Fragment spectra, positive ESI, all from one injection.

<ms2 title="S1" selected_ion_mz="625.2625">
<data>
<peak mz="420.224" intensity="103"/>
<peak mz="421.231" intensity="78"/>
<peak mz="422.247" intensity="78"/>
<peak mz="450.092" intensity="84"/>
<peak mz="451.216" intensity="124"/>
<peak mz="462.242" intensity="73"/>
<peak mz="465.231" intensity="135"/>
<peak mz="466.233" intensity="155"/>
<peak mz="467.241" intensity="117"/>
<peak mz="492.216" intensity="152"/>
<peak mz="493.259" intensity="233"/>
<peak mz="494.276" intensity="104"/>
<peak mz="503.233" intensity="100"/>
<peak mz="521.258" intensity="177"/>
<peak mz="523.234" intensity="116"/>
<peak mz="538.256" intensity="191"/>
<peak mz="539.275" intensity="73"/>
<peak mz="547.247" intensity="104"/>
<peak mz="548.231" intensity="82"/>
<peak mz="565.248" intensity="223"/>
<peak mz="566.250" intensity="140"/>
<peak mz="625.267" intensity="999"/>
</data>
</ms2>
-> Best ion formula, uncertain: C35H37N4O7+. RT 24.3 min.

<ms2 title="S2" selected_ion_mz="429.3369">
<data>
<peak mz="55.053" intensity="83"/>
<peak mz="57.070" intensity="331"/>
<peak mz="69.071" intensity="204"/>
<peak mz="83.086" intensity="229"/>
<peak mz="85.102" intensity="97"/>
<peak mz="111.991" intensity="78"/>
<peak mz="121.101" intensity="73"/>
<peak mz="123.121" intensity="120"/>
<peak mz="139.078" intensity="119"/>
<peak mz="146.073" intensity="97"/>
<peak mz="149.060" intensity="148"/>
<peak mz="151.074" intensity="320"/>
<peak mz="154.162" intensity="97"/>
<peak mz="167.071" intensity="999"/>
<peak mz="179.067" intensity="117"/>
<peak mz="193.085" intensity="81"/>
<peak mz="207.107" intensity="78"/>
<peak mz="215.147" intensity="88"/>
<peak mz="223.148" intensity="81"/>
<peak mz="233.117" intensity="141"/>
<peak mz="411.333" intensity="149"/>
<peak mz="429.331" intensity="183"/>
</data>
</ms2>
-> Low-mass fragments fit 121.101 C9H13+, 85.102 C6H13+, 83.086 C6H11+, 57.070 C4H9+. RT 25.2 min.

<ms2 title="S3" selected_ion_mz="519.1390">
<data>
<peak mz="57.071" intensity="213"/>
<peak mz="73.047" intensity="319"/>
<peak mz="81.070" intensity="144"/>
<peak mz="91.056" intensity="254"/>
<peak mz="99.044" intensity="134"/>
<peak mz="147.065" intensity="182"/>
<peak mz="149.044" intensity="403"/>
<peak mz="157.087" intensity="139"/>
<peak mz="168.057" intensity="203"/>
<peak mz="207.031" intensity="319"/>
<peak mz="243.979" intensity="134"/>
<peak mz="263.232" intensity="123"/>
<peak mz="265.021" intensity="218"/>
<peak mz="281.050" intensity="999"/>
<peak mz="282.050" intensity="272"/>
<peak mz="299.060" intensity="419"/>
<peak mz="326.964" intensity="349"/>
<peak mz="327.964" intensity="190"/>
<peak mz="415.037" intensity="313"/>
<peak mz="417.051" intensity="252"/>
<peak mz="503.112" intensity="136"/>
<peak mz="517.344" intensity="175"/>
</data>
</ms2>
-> Low-mass fragments fit 99.044 C5H7O2+, 81.070 C6H9+. RT 25.4 min.

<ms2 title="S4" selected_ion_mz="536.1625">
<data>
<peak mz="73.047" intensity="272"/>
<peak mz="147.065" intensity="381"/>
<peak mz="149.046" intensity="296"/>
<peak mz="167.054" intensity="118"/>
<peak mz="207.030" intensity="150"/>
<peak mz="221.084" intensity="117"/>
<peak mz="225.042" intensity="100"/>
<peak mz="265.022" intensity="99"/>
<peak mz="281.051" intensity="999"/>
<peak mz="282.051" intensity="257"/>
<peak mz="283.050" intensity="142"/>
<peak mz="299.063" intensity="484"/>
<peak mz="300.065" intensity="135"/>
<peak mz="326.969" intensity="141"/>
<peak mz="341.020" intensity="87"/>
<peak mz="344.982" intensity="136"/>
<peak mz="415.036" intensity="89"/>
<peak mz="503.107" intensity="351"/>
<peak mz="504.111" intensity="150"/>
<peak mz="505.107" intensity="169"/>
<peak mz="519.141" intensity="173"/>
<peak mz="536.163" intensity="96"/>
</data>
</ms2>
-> Low-mass fragments fit 149.046 C6H5N4O+, 147.065 C6H11O4+. RT 27.0 min.

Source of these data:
MS platform: Bruker Daltonics maXis series
Run type: pooled QC
Method: concentrated injection, positive mode
Dataset: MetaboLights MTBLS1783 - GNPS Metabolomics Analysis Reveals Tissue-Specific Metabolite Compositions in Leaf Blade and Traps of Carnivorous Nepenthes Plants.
